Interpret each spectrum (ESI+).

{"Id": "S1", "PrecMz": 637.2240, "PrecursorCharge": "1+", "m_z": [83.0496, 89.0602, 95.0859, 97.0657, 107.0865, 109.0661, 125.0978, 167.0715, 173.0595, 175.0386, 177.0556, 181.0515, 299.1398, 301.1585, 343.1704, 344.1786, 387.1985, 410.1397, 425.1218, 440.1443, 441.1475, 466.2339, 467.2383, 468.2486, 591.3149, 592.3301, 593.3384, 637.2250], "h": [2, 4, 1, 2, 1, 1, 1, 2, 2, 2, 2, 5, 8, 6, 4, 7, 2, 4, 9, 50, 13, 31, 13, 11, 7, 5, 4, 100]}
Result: Ion formula probably C32H38NaO12+. Likely class: Furanoid lignans. Retention time: 205 s.
Ranked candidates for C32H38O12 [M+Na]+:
  buddlenol C, COc1cc(C(O)C(CO)Oc2c(OC)cc(C3OCC4C(c5cc(OC)c(O)c(OC)c5)OCC34)cc2OC)ccc1O, p=19%
  COc1ccc(C(O)C(CO)Oc2c(OC)cc(C3OCC4C(c5cc(OC)c(O)c(OC)c5)OCC34)cc2OC)cc1O, p=14%
  COc1cc(C(O)C(CO)Oc2c(OC)cc(C3OC(c4cc(OC)c(O)c(OC)c4)C4COCC34)cc2OC)ccc1O, p=10%
  COc1cc(C2OCC3C(c4cc(OC)c(OC(CO)C(O)c5cccc(O)c5OC)c(OC)c4)OCC23)cc(OC)c1O, p=6%
  COc1cc(C(O)C(OC)Oc2c(OC)cc(C3OCC4C(c5cc(OC)c(O)c(OC)c5)OCC34)cc2OC)ccc1O, p=5%
  something else, p=46%

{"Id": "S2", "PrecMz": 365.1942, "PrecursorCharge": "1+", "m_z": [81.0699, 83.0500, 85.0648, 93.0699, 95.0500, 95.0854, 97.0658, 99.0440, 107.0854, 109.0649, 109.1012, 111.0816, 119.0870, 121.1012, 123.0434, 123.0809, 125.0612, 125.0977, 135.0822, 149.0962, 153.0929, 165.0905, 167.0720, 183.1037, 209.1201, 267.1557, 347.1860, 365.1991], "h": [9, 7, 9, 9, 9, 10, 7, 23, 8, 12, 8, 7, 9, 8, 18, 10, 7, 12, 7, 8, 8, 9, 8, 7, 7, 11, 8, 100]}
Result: Neutral losses: H2O to 347.1860. Small ions: 95.0854 C7H11+, 95.0500 C6H7O+, 93.0699 C7H9+. Retention time: 201 s.

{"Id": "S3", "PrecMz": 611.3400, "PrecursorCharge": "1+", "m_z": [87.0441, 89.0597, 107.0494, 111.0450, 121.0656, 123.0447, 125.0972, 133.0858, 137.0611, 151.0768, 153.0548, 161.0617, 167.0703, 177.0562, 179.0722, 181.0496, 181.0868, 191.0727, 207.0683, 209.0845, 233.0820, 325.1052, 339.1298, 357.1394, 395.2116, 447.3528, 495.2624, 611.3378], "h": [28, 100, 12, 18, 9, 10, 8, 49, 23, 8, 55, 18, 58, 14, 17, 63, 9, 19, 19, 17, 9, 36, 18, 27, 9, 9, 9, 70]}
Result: Small ions: 111.0450 C6H7O2+, 89.0597 C4H9O2+, 87.0441 C4H7O2+. Retention time: 200 s.

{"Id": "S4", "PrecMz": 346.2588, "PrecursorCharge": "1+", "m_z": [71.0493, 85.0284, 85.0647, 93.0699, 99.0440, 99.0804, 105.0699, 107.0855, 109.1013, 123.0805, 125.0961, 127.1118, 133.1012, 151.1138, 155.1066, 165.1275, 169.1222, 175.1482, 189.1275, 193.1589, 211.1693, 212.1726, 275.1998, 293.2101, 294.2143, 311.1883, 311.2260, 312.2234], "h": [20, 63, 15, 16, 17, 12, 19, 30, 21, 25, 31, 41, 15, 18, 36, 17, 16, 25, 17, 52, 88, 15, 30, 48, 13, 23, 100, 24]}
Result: C18H36NO5+; most likely C18H32O5 as [M+NH4]+. No structure assigned. Retention time: 204 s.

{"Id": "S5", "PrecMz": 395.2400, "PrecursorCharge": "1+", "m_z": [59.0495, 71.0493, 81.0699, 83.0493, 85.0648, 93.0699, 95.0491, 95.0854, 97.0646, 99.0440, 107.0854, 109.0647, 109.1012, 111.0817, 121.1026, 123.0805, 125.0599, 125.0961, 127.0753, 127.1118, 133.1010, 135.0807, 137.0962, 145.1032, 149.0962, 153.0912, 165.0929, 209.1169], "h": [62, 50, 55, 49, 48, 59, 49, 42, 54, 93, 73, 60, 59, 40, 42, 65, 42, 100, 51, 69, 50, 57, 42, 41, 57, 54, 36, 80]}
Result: Ion formula probably C22H35O6+. Retention time: 205 s.

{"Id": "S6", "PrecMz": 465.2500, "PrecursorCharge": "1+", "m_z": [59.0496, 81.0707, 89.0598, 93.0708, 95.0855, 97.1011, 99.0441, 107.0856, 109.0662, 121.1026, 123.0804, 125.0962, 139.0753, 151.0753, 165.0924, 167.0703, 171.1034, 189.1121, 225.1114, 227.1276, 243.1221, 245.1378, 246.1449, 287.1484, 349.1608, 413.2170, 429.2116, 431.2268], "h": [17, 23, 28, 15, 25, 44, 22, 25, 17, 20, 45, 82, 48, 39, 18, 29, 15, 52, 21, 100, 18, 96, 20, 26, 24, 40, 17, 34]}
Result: Small ions: 107.0856 C8H11+, 97.1011 C7H13+, 89.0598 C4H9O2+. Retention time: 200 s.

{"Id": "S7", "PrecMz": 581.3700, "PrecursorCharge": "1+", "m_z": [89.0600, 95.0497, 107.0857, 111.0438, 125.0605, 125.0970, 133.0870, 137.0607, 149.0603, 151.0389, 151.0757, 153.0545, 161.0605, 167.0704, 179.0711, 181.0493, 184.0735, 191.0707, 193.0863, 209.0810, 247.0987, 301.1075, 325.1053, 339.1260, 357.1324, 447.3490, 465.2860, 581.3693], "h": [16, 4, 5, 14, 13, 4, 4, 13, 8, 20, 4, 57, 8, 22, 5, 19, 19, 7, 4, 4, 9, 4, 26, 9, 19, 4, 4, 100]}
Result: Small ions: 125.0605 C7H9O2+, 107.0857 C8H11+, 89.0600 C4H9O2+. Retention time: 200 s.

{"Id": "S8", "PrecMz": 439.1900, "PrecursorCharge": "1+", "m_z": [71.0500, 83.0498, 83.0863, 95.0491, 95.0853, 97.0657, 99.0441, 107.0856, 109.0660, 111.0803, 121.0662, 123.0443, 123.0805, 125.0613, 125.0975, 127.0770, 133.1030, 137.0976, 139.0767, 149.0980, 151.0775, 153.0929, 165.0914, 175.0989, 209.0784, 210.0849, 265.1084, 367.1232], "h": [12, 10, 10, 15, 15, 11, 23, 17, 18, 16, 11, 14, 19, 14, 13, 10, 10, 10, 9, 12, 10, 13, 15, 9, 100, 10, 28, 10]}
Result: Ion formula probably C20H32NaO9+. Another ion of the same compound would help confirm this. Retention time: 203 s.

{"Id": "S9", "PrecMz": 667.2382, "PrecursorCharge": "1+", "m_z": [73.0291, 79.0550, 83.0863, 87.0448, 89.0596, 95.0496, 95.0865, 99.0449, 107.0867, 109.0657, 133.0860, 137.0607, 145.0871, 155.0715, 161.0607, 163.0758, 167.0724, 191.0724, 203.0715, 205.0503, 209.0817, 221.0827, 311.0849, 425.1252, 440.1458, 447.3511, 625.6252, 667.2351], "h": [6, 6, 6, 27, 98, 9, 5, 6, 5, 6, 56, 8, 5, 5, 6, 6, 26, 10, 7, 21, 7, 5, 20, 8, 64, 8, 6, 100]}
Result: Ion formula probably C33H40NaO13+. This scan alone may not settle the call. Retention time: 204 s.
Ranked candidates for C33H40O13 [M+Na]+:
  COc1cc(C2OCC3C(c4cc(OC)c(OC(CO)C(O)c5ccc(OC)c(O)c5OC)c(OC)c4)OCC23)cc(OC)c1O, p=24%
  COc1cc(C(O)C(CO)Oc2c(OC)cc(C3OCC4C(c5cc(OC)c(O)c(OC)c5)OCC34)cc2OC)cc(OC)c1O, p=13%
  something else, p=63%

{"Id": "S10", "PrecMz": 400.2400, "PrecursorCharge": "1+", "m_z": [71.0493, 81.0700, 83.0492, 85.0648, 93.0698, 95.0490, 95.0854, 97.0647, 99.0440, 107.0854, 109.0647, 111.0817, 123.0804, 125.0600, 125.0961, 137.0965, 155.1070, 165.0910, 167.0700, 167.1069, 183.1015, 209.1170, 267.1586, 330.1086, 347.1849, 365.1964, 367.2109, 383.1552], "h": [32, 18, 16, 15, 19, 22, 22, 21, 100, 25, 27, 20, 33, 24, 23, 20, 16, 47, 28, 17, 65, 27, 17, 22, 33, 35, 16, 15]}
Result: Small ions: 111.0817 C7H11O+, 107.0854 C8H11+, 95.0854 C7H11+. Retention time: 207 s.

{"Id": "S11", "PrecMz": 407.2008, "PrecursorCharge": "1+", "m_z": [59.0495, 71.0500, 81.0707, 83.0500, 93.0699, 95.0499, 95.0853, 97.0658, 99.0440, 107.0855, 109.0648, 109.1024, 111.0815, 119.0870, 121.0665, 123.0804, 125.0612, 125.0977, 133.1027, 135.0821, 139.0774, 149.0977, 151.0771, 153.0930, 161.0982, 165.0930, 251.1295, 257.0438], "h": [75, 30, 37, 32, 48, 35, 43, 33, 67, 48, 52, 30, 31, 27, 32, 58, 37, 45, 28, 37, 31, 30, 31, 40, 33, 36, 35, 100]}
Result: Small ions: 107.0855 C8H11+, 93.0699 C7H9+, 59.0495 C3H7O+. Retention time: 203 s.

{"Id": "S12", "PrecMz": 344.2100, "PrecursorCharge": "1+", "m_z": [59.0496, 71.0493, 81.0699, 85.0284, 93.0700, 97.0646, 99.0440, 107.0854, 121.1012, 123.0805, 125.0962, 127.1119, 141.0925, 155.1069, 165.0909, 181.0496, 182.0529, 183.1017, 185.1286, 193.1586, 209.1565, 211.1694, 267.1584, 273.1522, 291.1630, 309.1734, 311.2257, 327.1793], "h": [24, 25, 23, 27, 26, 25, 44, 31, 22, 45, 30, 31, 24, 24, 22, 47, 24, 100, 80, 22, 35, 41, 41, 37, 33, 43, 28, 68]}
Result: Neutral losses: H2O + NH3 to 309.1734. Small ions: 107.0854 C8H11+, 93.0700 C7H9+, 85.0284 C4H5O2+. Retention time: 200 s.

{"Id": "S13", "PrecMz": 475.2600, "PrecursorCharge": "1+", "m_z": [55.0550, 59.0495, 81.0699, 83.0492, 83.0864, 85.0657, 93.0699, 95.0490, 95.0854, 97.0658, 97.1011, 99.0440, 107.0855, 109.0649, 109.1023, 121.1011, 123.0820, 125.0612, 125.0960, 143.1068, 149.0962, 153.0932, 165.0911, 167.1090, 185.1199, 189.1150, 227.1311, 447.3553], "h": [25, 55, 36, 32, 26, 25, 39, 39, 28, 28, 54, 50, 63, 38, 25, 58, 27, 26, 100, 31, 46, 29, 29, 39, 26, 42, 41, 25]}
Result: Small ions: 121.1011 C9H13+, 107.0855 C8H11+, 59.0495 C3H7O+. Candidate ion formulas, none certain: C29H35N2O4+ (91% of fragment height). Retention time: 207 s.

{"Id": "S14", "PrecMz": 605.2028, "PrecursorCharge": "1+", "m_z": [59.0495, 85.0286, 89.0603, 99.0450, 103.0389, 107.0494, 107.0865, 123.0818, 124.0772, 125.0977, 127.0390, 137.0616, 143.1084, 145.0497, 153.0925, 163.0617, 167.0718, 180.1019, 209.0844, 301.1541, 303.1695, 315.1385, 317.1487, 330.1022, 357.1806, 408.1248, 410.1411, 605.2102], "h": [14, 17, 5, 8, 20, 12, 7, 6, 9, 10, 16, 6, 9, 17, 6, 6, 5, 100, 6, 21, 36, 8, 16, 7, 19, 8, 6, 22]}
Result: Small ions: 103.0389 C4H7O3+, 85.0286 C4H5O2+, 59.0495 C3H7O+. Candidate ion formulas, none certain: C21H37N2O18+ (88% of fragment height). Retention time: 206 s.

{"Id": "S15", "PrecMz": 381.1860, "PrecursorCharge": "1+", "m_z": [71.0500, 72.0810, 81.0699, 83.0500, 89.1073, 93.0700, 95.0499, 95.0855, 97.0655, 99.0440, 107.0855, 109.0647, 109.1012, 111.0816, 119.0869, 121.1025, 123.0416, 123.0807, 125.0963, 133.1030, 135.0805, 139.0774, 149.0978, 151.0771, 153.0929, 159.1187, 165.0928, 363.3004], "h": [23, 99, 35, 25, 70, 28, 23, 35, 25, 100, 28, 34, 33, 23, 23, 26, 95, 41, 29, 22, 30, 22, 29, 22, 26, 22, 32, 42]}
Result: Small ions: 89.1073 C4H13N2+, 81.0699 C6H9+, 72.0810 C4H10N+. Retention time: 201 s.

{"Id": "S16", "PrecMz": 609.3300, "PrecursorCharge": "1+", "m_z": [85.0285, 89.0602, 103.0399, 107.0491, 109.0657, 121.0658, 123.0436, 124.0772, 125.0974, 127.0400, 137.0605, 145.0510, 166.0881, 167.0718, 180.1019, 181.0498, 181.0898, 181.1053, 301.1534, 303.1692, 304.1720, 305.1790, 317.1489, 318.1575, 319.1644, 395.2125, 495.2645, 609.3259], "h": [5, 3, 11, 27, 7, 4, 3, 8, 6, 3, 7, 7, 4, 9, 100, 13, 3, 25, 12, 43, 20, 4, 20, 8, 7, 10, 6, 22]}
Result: C33H45N4O7+; most likely C33H44N4O7 as [M+H]+. No structure assigned. This scan alone may not settle the call. Retention time: 205 s.
Ranked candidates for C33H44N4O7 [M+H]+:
  CCC1=C(C)C(Cc2[nH]c(Cc3[nH]c(CC4NC(=O)C(C)=C4CCO)c(C)c3CCC(=O)O)c(CCC(=O)O)c2C)NC1=O, p=22%
  CC=C1C(=O)NC(Cc2[nH]c(Cc3[nH]c(=CC4NC(=O)C(C)C4CC)c(=CO)c3CCC(=O)O)c(CCC(=O)O)c2C)C1C, p=3%
  CCC1C(=O)NC(Cc2[nH]c(Cc3[nH]c(C=C4NC(=O)C(C)C4CC)c(C)c3CCC(=O)O)c(CCC(=O)O)c2C)C1=CO, p=3%
  something else, p=72%

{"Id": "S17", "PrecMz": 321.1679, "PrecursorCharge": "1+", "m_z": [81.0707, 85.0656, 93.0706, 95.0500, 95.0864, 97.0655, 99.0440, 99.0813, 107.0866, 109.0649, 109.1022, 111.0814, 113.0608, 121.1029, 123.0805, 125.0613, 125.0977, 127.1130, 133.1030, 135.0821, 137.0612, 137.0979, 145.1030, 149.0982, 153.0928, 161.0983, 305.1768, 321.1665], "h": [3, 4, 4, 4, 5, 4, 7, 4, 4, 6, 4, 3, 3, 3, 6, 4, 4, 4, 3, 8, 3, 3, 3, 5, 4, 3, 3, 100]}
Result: C16H26NaO5+; most likely C16H26O5 as [M+Na]+. No structure assigned. This scan alone may not settle the call. Retention time: 201 s.

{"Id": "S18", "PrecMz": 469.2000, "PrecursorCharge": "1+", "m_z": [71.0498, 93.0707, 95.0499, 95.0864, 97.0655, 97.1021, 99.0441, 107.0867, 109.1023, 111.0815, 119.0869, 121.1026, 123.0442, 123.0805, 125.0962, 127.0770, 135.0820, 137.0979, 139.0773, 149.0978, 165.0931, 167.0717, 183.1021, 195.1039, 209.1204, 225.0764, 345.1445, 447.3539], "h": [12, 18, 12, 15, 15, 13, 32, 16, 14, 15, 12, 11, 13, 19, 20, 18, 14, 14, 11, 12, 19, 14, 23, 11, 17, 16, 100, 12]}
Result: C21H34NaO10+; most likely C21H34O10 as [M+Na]+. No structure assigned. This scan alone may not settle the call. Retention time: 204 s.

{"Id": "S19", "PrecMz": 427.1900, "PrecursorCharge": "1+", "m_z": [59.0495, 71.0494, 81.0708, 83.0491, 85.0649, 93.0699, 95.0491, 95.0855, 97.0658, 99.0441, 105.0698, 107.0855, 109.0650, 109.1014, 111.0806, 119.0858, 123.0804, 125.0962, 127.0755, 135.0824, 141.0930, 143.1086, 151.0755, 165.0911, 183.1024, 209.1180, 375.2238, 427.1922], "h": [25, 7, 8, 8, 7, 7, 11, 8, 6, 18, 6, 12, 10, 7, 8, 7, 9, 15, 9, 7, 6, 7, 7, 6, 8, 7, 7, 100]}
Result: Small ions: 107.0855 C8H11+, 95.0855 C7H11+, 59.0495 C3H7O+. Candidate ion formulas, none certain: C28H27O4+ (96% of fragment height). Retention time: 206 s.

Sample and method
Sample origin: Homo sapiens
Instrument: Q Exactive
Preparation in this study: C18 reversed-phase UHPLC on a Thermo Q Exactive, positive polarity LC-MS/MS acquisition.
Material: feces
Method: C18 RP-UHPLC, positive mode, Q Exactive
Title: ONR HumanStudy
Keywords: Sleep
Accession: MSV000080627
